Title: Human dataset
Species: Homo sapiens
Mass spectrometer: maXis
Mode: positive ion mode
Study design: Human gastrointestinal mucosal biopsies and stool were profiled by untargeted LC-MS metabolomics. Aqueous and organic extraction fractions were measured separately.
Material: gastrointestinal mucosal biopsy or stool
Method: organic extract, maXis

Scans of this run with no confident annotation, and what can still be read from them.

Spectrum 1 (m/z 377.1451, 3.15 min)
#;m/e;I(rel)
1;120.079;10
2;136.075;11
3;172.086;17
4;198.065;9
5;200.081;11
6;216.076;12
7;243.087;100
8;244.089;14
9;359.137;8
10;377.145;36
[M+H]+ of C17H20N4O6, probably Riboflavin, Cc1cc2nc3c(=O)[nH]c(=O)nc-3n(CC(O)C(O)C(O)CO)c2cc1C.
Possible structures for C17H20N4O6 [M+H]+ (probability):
- 0.88 Riboflavin, Cc1cc2nc3c(=O)[nH]c(=O)nc-3n(CC(O)C(O)C(O)CO)c2cc1C
- 0.12 none of these
Peak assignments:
- 136.075: C8H10NO+
- 172.086: C10H10N3+
- 198.065: C11H8N3O+ (loss of C6H13NO5)
- 200.081: C11H10N3O+ (loss of C6H11NO5)
- 216.076: C11H10N3O2+ (loss of C6H11NO4)
- 377.145: C17H21N4O6+ precursor

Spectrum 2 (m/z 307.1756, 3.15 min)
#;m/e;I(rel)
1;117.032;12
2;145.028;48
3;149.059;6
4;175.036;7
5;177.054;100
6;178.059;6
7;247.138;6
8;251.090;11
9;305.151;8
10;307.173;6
[M+H]+ of C15H22N4O3, probably Feruloyl agmatine, COc1cc(C=CC(=O)NCCCCNC(=N)N)ccc1O.
Possible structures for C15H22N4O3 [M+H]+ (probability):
- 0.81 Feruloyl agmatine, COc1cc(C=CC(=O)NCCCCNC(=N)N)ccc1O
- 0.19 none of these
Peak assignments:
- 117.032: C8H5O+ (loss of C7H18N4O2)
- 145.028: C9H5O2+ (loss of C6H18N4O)
- 149.059: C9H9O2+ (loss of C6H14N4O)
- 177.054: C10H9O3+ feruloyl acylium
- 307.173: C15H23N4O3+ precursor

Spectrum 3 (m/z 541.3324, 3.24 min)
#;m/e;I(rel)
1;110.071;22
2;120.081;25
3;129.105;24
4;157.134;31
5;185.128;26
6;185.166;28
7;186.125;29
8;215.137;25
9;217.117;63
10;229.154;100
Ion formula probably C25H45N6O7+. The call may need more than this one scan.
Peak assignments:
- 110.071: C5H8N3+
- 120.081: C8H10N+
- 157.134: C8H17N2O+
- 185.128: C9H17N2O2+
- 185.166: C10H21N2O+
- 215.137: C10H19N2O3+
- 229.154: C11H21N2O3+

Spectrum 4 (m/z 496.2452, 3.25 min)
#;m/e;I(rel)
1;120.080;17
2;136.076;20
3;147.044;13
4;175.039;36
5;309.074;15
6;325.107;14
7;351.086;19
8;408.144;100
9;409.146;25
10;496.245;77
By mass alone: 136.076 C8H10NO+, 120.080 C8H10N+.

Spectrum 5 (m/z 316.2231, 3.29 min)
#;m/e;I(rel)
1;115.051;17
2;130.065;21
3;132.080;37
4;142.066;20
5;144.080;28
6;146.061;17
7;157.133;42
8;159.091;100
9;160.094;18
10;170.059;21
Ranked ion formulas (unconfirmed): C15H30N3O4+ (55% of fragment height).

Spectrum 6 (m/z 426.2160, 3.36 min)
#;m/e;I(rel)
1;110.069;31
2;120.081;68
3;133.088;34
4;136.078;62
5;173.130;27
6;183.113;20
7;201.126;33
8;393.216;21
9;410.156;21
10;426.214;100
By mass alone: 120.081 C8H10N+.

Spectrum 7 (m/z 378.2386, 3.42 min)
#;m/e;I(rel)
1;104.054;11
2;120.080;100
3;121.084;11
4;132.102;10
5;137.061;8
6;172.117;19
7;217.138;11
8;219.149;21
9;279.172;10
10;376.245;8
C20H32N3O4+; most likely C20H31N3O4 as [M+H]+. No structure assigned.
Possible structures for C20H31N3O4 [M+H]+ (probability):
- 0.22 Phe-Val-Ile, CCC(C)C(NC(=O)C(NC(=O)C(N)Cc1ccccc1)C(C)C)C(=O)O
- 0.10 Val-Phe-Ile, CCC(C)C(NC(=O)C(Cc1ccccc1)NC(=O)C(N)C(C)C)C(=O)O
- 0.06 Phe-Ile-Val, CCC(C)C(NC(=O)C(N)Cc1ccccc1)C(=O)NC(C(=O)O)C(C)C
- 0.62 none of these
Peak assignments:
- 120.080: C8H10N+
- 132.102: C6H14NO2+
- 219.149: C13H19N2O+ (loss of C7H13NO3)

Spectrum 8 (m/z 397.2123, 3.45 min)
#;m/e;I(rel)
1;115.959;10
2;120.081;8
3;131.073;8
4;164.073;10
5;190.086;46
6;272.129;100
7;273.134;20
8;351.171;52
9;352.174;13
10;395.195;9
C23H29N2O4+; most likely C23H28N2O4 as [M+H]+. No structure assigned.
Peak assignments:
- 120.081: C8H10N+
- 190.086: C11H12NO2+
- 272.129: C16H18NO3+ (loss of C7H11NO)
- 351.171: C21H23N2O3+ (loss of C2H6O)
